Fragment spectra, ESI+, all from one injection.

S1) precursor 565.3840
57.0701	19	C4H9+
62.0602	32
67.0542	13	C5H7+
69.0698	82	C5H9+
71.0855	11	C5H11+
81.0698	25	C6H9+
83.0853	27	C6H11+
93.0697	12	C7H9+
95.0853	30	C7H11+
107.0853	18	C8H11+
109.1009	19	C8H13+
121.1012	13
125.1322	13	C9H17+
133.1011	11
165.0886	12	C8H14NaO2+
182.1537	35
199.0955	13	C10H15O4+
267.1740	15	C19H23O+
282.2787	32
285.1845	39	C19H25O2+
286.1878	16
287.1611	28	C16H24NaO3+
308.2943	86
309.2993	20
311.2938	157	C20H39O2+
317.2081	35	C18H30NaO3+
326.3048	22
381.3144	12	C27H41O+
409.3092	42	C28H41O2+
410.3129	31
427.3206	14	C28H43O3+
521.3955	213	C33H54NaO3+ loss of CO2
522.3976	40
546.3918	24
547.3917	13
565.3845	999	C34H54NaO5+ precursor
Identity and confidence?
Tentative composition C34H54NaO5+. This ion alone may not settle the call. Observed at 9.0 min.

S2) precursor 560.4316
57.0701	139	C4H9+
67.0542	196	C5H7+
69.0698	357	C5H9+
69.9727	133
79.0541	146	C6H7+
81.0697	399	C6H9+
83.0853	278	C6H11+
93.0696	280	C7H9+
95.0854	462	C7H11+
97.1010	158	C7H13+
105.0696	139	C8H9+
107.0855	312	C8H11+
109.1010	386	C8H13+
119.0852	204	C9H11+
121.1010	301
123.1166	193	C9H15+
133.1010	238
135.1165	259	C10H15+
147.1164	244	C11H15+
149.1322	187	C11H17+
151.1114	256	C10H15O+
153.0906	257	C9H13O2+
161.1320	180	C12H17+
175.1117	134	C12H15O+
177.0882	267
181.0858	166	C10H13O3+
193.1201	135
199.0962	537	C10H15O4+
203.1792	195	C15H23+
231.1736	242	C16H23O+
277.2157	999	C18H29O2+
311.2207	241	C18H31O4+
499.4137	285	C33H55O3+ loss of CH3NO2
519.3804	134
525.3948	212
543.4000	375
Best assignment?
Tentative composition C34H58NO5+. A better scan would help confirm this. Observed at 9.1 min.

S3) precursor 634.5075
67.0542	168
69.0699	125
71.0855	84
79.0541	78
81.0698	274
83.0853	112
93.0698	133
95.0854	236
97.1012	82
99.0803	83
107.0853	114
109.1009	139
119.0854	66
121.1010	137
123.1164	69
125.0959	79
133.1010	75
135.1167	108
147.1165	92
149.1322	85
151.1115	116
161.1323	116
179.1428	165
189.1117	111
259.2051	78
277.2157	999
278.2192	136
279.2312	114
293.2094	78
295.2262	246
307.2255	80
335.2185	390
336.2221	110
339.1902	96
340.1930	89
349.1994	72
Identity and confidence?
Small ions: 161.1323 C12H17+, 151.1115 C10H15O+, 149.1322 C11H17+, 147.1165 C11H15+, 135.1167 C10H15+, 125.0959 C8H13O+, 123.1164 C9H15+, 119.0854 C9H11+, 109.1009 C8H13+, 107.0853 C8H11+, 99.0803 C6H11O+, 97.1012 C7H13+, 95.0854 C7H11+, 93.0698 C7H9+, 83.0853 C6H11+, 81.0698 C6H9+, 79.0541 C6H7+, 71.0855 C5H11+, 69.0699 C5H9+, 67.0542 C5H7+. Observed at 9.1 min.

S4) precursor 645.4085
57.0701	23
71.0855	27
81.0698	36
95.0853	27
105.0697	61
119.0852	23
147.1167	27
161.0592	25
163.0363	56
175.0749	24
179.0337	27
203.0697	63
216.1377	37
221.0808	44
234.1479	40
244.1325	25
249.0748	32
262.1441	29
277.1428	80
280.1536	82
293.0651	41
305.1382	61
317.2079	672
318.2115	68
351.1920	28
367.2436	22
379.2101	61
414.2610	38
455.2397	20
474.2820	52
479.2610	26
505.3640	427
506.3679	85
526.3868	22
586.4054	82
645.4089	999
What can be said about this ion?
Small ions: 105.0697 C8H9+, 81.0698 C6H9+. Observed at 9.2 min.

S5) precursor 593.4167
194.1173	22
315.1923	166	C18H28NaO3+
316.1956	20
317.2078	999	C18H30NaO3+
318.2111	102
336.2210	21
593.4142	26	C36H58NaO5+ precursor
Annotation?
Tentative composition C36H58NaO5+. This ion alone may not settle the call. Observed at 9.3 min.

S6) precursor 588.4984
57.0701	53	C4H9+
67.0542	114	C5H7+
69.0698	109	C5H9+
71.0854	50	C5H11+
79.0540	80	C6H7+
81.0697	164	C6H9+
83.0853	83	C6H11+
91.0540	64	C7H7+
93.0697	138	C7H9+
94.0650	68	C6H8N+
95.0853	135	C7H11+
96.0806	100	C6H10N+
97.1010	73	C7H13+
105.0697	103	C8H9+
107.0853	117	C8H11+
108.0806	79	C7H10N+
109.1009	89	C8H13+
119.0853	84	C9H11+
121.1009	101
133.1010	115
135.1166	99	C10H15+
147.1165	92	C11H15+
149.1319	55	C11H17+
151.1113	85	C10H15O+
161.1321	65	C12H17+
170.1173	100	C9H16NO2+
247.2417	47	C18H31+
259.2414	125	C19H31+
276.2679	999	C19H34N+
277.2157	315	C18H29O2+
277.2724	92
278.2193	50
294.2422	82	C18H32NO2+
294.2781	53	C19H36NO+
552.4767	124	C37H62NO2+ loss of 2 H2O
570.4865	243	C37H64NO3+ loss of H2O
Best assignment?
Tentatively the lipid Cer 37:5;O3 (C37H65NO4, [M+H]+). Observed at 9.3 min.

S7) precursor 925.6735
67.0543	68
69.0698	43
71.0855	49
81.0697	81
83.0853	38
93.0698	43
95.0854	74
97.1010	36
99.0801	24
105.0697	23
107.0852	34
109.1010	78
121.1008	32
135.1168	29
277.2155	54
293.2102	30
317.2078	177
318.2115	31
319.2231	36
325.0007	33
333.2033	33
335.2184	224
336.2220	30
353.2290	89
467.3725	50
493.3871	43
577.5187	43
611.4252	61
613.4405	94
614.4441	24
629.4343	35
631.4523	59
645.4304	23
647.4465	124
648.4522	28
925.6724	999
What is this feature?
Small ions: 135.1168 C10H15+, 109.1010 C8H13+, 107.0852 C8H11+, 105.0697 C8H9+, 99.0801 C6H11O+, 97.1010 C7H13+, 95.0854 C7H11+, 93.0698 C7H9+, 83.0853 C6H11+, 81.0697 C6H9+, 71.0855 C5H11+, 69.0698 C5H9+, 67.0543 C5H7+. Observed at 9.4 min.

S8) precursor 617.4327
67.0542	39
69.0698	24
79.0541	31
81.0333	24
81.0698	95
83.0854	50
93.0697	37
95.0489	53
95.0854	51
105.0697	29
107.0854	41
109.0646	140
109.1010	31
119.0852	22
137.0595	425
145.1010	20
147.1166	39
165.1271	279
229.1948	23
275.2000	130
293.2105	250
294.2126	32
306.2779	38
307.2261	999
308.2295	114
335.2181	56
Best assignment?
Small ions: 165.1271 C11H17O+, 137.0595 C8H9O2+, 109.0646 C7H9O+, 95.0854 C7H11+, 95.0489 C6H7O+, 83.0854 C6H11+, 81.0698 C6H9+. Observed at 9.7 min.

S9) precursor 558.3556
67.0542	16
69.0698	73	C5H9+
81.0696	41	C6H9+
83.0854	29	C6H11+
95.0855	28	C7H11+
107.0852	15
109.1007	22
210.0909	80	C14H12NO+
280.2627	16
508.3210	47	C35H42NO2+ loss of CH6O2
526.3306	622	C35H44NO3+ loss of CH4O
527.3333	121
558.3558	999	C36H48NO4+ precursor
What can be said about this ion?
Tentative composition C36H48NO4+. Observed at 9.9 min.

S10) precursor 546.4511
57.0701	95	C4H9+
67.0542	116	C5H7+
69.0699	272	C5H9+
81.0696	328	C6H9+
83.0853	186	C6H11+
93.0698	236	C7H9+
95.0854	360	C7H11+
97.1009	104	C7H13+
105.0696	120	C8H9+
107.0856	221	C8H11+
109.1009	300	C8H13+
111.1167	101	C8H15+
119.0852	288	C9H11+
121.1011	181
123.1168	113	C9H15+
133.1009	363
135.1164	146	C10H15+
139.0752	395	C8H11O2+
147.1163	263	C11H15+
153.0906	117	C9H13O2+
157.1010	101	C12H13+
161.0955	101	C11H13O+
161.1323	125	C12H17+
175.1115	296	C12H15O+
189.1635	533	C14H21+
193.1222	126	C12H17O2+
203.1788	138	C15H23+
210.1849	999	C13H24NO+
213.1631	127	C16H21+
227.2109	278
231.1736	521	C16H23O+
249.1846	560	C16H25O2+
263.2359	101	C18H31O+
483.4189	195	C33H55O2+ loss of CH5NO2
511.4137	531	C34H55O3+ loss of H2O + NH3
512.4155	89
Annotation?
Tentative composition C34H60NO4+. A better scan would help confirm this. Observed at 10.0 min.

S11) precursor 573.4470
57.0700	19	C4H9+
60.0443	9
67.0541	40	C5H7+
69.0698	55	C5H9+
71.0855	12
79.0539	12
81.0698	91	C6H9+
83.0853	17	C6H11+
93.0697	18	C7H9+
95.0853	73	C7H11+
97.1009	17	C7H13+
105.0696	18	C8H9+
107.0854	32	C8H11+
109.1007	55	C8H13+
119.0854	12
121.1006	18
123.1161	10
131.0851	13
133.1008	15
135.1158	10
159.1167	11
195.0978	12
210.1127	9
216.1433	9
257.2251	19	C19H29+
275.2350	14
276.2681	130
280.2631	14
290.2119	11
308.2211	37
317.2077	354	C18H30NaO3+
318.2112	42
401.1000	10
521.6185	9
554.4999	11
573.4459	999	C34H62NaO5+ precursor
Annotation?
Tentative composition C34H62NaO5+. Observed at 10.3 min.

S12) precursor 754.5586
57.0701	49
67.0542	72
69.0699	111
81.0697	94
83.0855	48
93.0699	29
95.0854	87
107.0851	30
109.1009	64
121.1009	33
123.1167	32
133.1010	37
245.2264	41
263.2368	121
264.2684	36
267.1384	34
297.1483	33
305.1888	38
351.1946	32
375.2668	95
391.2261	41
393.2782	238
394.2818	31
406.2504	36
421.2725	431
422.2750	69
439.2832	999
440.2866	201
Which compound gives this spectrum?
Small ions: 109.1009 C8H13+, 95.0854 C7H11+, 81.0697 C6H9+, 69.0699 C5H9+, 67.0542 C5H7+. Observed at 11.1 min.

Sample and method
Sample origin: Alternaria
Instrument: Q Exactive
Study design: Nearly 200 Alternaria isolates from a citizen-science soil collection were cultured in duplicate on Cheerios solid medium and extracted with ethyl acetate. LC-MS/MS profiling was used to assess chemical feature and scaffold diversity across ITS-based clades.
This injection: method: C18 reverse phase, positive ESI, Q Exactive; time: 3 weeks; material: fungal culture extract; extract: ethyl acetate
Project: Chemical and Genetic Fungal Diversity
